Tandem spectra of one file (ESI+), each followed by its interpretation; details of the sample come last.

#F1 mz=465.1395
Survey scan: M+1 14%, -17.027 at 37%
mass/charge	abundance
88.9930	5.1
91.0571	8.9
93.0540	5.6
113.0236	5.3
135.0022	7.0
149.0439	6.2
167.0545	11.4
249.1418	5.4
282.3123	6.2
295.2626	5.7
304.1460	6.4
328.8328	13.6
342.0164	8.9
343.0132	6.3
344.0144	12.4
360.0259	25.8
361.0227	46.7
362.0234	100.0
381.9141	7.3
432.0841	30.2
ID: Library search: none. No confident formula. Fragments with one fitting formula: 113.0236 C5H5O3+, 93.0540 C3H9O3+. RT 0.2 min. Collision energy 27.

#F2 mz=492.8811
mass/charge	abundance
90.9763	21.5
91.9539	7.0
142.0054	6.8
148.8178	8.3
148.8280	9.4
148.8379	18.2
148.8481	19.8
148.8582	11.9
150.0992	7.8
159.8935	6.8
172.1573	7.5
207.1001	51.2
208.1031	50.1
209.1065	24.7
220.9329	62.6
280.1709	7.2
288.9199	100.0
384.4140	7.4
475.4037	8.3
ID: Reads as inorganic or metal-containing ion. This scan alone may not settle the call. The spectrum may be mixed. RT 0.2 min. Collision energy 27.

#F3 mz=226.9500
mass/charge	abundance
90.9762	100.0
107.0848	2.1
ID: Probably not a sample metabolite as such: salt cluster ion, C3HO4F3Na3+. RT 0.2 min. Collision energy 27.

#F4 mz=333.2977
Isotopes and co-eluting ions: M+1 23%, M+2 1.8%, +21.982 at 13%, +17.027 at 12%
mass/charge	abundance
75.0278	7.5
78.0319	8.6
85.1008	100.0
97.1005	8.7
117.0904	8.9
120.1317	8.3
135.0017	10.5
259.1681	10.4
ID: Ion C19H41O4+, likely [M+H]+ of C19H40O4; structure open. This scan alone may not settle the call. RT 0.3 min. Collision energy 27.
Peak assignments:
- 117.0904: C6H13O2+
- 97.1005: C7H13+
- 85.1008: C6H13+

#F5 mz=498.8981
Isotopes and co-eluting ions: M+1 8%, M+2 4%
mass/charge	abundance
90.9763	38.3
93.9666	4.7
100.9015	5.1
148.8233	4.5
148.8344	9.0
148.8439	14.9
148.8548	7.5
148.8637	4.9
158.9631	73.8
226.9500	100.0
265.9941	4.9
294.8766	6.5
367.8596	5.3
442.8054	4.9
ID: Reads as inorganic or metal-containing ion. RT 0.4 min. Collision energy 27.

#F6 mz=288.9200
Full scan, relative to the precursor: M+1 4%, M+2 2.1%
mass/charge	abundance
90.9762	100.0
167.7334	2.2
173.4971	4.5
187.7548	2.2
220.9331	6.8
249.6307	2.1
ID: Reads as inorganic or metal-containing ion. This scan alone may not settle the call. RT 0.4 min. Collision energy 27.

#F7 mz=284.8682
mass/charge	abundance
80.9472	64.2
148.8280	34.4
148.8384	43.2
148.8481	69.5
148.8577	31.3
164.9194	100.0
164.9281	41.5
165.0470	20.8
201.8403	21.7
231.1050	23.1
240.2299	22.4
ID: Reads as inorganic or metal-containing ion. The spectrum may be mixed. RT 0.4 min. Collision energy 27.

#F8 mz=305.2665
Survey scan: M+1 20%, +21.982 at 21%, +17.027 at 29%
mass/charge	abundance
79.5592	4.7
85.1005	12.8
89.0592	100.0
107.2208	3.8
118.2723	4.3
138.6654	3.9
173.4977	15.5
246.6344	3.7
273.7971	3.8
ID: Ion C17H37O4+, likely [M+H]+ of C17H36O4; structure open. This scan alone may not settle the call. RT 0.4 min. Collision energy 27.
Structure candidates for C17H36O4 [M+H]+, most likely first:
- CCCCCCCCCCOCCOCCOCC(C)O (in silico), p=15%
- none of these, p=85%
Peak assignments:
- 85.1005: C6H13+

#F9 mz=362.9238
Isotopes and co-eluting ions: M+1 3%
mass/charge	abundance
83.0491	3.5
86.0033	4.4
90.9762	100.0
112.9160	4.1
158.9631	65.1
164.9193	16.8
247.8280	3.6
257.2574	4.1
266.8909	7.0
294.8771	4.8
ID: Reads as inorganic or metal-containing ion. RT 0.4 min. Collision energy 27.

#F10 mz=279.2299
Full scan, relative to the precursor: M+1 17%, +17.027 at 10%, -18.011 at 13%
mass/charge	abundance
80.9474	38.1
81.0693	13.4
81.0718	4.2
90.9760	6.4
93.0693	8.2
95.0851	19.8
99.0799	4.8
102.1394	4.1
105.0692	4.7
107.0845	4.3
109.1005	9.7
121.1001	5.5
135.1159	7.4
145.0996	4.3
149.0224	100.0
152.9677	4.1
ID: Composition C18H31O2+; not identified further. Much of the strong signal is not assigned to this ion. RT 0.4 min. Collision energy 27.

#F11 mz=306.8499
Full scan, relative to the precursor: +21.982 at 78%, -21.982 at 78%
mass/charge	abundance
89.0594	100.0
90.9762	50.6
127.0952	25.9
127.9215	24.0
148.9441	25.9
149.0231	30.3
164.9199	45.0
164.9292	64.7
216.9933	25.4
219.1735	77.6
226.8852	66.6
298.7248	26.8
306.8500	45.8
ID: Reads as inorganic or metal-containing ion. This scan alone may not settle the call. RT 0.5 min. Collision energy 27.

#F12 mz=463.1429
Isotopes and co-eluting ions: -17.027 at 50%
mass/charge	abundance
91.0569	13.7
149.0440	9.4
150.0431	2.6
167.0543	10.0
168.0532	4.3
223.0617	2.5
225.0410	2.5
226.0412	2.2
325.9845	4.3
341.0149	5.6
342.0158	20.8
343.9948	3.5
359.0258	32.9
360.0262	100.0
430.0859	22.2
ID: Reads as siloxane background ion. This scan alone may not settle the call. RT 0.5 min. Collision energy 27.

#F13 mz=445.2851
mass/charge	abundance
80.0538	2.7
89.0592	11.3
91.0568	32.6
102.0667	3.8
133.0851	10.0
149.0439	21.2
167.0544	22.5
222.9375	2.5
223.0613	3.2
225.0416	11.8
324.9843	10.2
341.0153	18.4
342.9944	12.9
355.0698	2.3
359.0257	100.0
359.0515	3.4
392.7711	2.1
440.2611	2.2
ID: Reads as siloxane background ion. The spectrum may be mixed. RT 0.5 min. Collision energy 27.

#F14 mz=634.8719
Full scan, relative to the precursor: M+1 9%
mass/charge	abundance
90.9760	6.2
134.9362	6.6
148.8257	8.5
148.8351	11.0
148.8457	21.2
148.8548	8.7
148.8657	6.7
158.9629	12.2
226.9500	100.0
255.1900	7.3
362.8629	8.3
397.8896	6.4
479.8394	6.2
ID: Reads as inorganic or metal-containing ion. RT 0.5 min. Collision energy 27.

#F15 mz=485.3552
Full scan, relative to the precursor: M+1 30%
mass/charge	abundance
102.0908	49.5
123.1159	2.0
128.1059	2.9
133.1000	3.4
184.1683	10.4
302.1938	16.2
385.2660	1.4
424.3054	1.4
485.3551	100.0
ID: Likely CC1(C)CC(OC(=O)CCC(=O)OC2CC(C)(C)N(CCO)C(C)(C)C2)CC(C)(C)N1CCO (C26H48N2O6, [M+H]+). Likely class: Piperidines. RT 0.5 min. Collision energy 27.
Structure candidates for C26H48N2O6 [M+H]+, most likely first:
- CC1(C)CC(OC(=O)CCC(=O)OC2CC(C)(C)N(CCO)C(C)(C)C2)CC(C)(C)N1CCO, p=71%
- CCON1C(C)(C)CC(OC(=O)CCC(=O)OC2CC(C)(C)N(OCC)C(C)(C)C2)CC1(C)C, p=4%
- none of these, p=25%
Peak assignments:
- 485.3551: C26H49N2O6+ precursor
- 302.1938: C15H28NO5+ from *OC(=O)CCC(=O)OC1CC(C)(C)N(CCO)C(C)(C)C1
- 184.1683: C11H22NO+ from *C1CC(C)(C)N(CCO)C(C)(C)C1
- 133.1000: C10H13+
- 128.1059: C7H14NO+
- 102.0908: C5H12NO+

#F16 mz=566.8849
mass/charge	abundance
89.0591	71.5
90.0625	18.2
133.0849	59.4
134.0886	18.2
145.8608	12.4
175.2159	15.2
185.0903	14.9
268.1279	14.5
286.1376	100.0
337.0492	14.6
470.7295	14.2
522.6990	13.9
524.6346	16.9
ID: Reads as inorganic or metal-containing ion. This scan alone may not settle the call. RT 0.5 min. Collision energy 27.

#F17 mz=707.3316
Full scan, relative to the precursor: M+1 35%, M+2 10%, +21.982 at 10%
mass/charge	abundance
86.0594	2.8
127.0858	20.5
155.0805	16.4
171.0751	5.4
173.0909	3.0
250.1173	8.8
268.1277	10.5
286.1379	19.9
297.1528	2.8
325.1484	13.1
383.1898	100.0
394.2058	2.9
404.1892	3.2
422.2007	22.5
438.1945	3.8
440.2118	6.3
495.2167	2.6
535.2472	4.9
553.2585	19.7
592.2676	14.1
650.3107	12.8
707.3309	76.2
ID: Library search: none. Formula candidates: C42H47N2O8+, score 0.17. RT 0.6 min. Collision energy 27.

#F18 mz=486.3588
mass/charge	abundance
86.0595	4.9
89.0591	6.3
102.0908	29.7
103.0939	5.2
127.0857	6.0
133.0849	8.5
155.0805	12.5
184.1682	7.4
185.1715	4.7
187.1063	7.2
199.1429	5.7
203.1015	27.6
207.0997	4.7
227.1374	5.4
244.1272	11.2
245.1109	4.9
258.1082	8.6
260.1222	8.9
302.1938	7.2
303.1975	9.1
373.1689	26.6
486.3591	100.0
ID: Tentatively CC1(C)CC(OC(=O)CCC(=O)OC2CC(C)(C)N(CCO)C(C)(C)C2)CC(C)(C)N1CCO (C26H48N2O6, [M+H]+). What was isolated is the M+1 isotope of that ion. The spectrum may be mixed. RT 0.6 min. Collision energy 27.

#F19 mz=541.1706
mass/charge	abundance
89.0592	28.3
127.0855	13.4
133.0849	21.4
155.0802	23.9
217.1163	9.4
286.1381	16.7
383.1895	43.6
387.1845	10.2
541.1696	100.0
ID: Ion C19H34NaO16+, likely [M+Na]+ of C19H34O16; structure open. Likely class: Organooxygen compounds. This ion alone may not settle the call. The spectrum may be mixed. RT 0.6 min. Collision energy 27.
Peak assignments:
- 541.1696: C19H34NaO16+ precursor
- 387.1845: C15H31O11+
- 383.1895: C16H31O10+
- 133.0849: C6H13O3+
- 89.0592: C4H9O2+

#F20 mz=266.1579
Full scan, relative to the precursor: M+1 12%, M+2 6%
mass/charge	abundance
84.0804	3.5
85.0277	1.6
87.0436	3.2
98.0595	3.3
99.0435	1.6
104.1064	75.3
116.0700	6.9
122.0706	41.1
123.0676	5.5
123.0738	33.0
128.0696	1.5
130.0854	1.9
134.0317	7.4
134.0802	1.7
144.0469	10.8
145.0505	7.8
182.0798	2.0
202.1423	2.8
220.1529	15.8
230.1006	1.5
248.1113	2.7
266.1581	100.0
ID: Ion C11H24NO6+, likely [M]+ of C11H24NO6; structure open. This scan alone may not settle the call. RT 0.6 min. Collision energy 27.
Structure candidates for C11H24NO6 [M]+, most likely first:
- C[N+](C)(C)CCOC1OC(CO)C(O)C(O)C1O, p=42%
- C[N+](C)(C)CCOCC1OC(O)C(O)C(O)C1O, p=6%
- C[N+](C)(C)CCOC1(CO)OC(CO)C(O)C1O (in silico), p=3%
- none of these, p=49%
Peak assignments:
- 266.1581: C11H24NO6+ precursor
- 220.1529: C10H22NO4+
- 116.0700: C5H10NO2+
- 104.1064: C5H14NO+
- 98.0595: C5H8NO+
- 87.0436: C4H7O2+
- 84.0804: C5H10N+

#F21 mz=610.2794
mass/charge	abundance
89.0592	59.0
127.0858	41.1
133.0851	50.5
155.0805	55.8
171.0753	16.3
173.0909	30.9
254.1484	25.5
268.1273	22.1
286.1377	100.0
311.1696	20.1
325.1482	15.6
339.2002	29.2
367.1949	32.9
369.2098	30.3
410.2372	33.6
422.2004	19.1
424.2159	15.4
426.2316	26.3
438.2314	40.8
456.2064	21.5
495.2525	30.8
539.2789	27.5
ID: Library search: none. No confident formula. Fragments with one fitting formula: 89.0592 C4H9O2+. The spectrum may be mixed. RT 0.6 min. Collision energy 27.

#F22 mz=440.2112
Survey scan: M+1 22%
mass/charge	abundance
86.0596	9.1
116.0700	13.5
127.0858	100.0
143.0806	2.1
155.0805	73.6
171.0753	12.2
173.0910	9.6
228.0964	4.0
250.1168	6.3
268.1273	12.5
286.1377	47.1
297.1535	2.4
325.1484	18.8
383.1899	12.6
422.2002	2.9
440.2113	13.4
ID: Likely NCC(=O)N1CCCC1C(=O)N1CC(O)CC1C(=O)NCC(=O)N1CCCC1C(=O)O or a close isomer (C19H29N5O7, [M+H]+). RT 0.6 min. Collision energy 27.
Structure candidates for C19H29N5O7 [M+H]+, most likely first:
- NCC(=O)N1CCCC1C(=O)N1CC(O)CC1C(=O)NCC(=O)N1CCCC1C(=O)O, p=72%
- none of these, p=28%
Peak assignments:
- 440.2113: C19H30N5O7+ precursor
- 383.1899: C17H27N4O6+
- 325.1484: C14H21N4O5+
- 286.1377: C12H20N3O5+
- 268.1273: C12H18N3O4+
- 250.1168: C12H16N3O3+
- 173.0910: C7H13N2O3+
- 171.0753: C7H11N2O3+
- 155.0805: C7H11N2O2+
- 127.0858: C6H11N2O+
- 116.0700: C5H10NO2+
- 86.0596: C4H8NO+

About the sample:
Organism: Helicoverpa armigera
Acquired on: Thermo Fusion Tribrid Orbitrap
Medium: artificial diet
Time: mid response (12-24 h)
Material: whole larvae
Method: positive mode
Treatment: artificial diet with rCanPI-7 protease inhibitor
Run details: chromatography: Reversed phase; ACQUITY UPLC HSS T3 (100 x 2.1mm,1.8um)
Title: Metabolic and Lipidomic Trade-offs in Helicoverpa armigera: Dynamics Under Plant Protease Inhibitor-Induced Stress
